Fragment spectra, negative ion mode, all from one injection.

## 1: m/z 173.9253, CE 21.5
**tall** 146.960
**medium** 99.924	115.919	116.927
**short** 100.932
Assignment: Reads as inorganic or metal-containing ion. (p = 0.80). It comes off at 40.6 min.

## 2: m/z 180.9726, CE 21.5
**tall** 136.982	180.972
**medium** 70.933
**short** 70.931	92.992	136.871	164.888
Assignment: Reads as inorganic or metal-containing ion. (p = 0.80). It comes off at 40.6 min.

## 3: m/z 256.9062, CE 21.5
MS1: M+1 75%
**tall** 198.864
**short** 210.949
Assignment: Reads as inorganic or metal-containing ion. A better scan would help confirm this. (p = 0.78). It comes off at 40.6 min.

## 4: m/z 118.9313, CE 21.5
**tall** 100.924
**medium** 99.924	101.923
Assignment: Reads as inorganic or metal-containing ion. (p = 0.80) The spectrum may be mixed. It comes off at 40.6 min.

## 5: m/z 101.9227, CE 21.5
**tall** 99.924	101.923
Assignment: Reads as inorganic or metal-containing ion. A better scan would help confirm this. (p = 0.78) The spectrum may be mixed. It comes off at 40.6 min.

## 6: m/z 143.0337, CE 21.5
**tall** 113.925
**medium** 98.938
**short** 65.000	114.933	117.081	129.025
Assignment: Reads as inorganic or metal-containing ion. (p = 0.80) The spectrum may be mixed. It comes off at 40.6 min.

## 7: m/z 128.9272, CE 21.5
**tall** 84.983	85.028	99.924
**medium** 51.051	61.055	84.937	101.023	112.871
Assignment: Reads as inorganic or metal-containing ion. A better scan would help confirm this. (p = 0.78) The spectrum may be mixed. It comes off at 40.6 min.

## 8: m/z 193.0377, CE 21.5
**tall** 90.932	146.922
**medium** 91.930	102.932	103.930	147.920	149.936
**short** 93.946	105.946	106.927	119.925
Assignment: Reads as inorganic or metal-containing ion. (p = 0.80) The spectrum may be mixed. It comes off at 40.6 min.

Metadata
Organism or sample type: Solanum lycopersicum
Mass spectrometer: Thermo Q Exactive Plus Orbitrap
Preparation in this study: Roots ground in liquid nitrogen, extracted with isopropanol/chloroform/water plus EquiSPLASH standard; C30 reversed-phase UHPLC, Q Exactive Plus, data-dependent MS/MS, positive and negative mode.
Material: roots
Treatment: hypoxia (48 h waterlogging)
Strain: Moneymaker
Extract: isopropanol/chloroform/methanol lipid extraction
Method: C30 reversed phase, negative mode
Data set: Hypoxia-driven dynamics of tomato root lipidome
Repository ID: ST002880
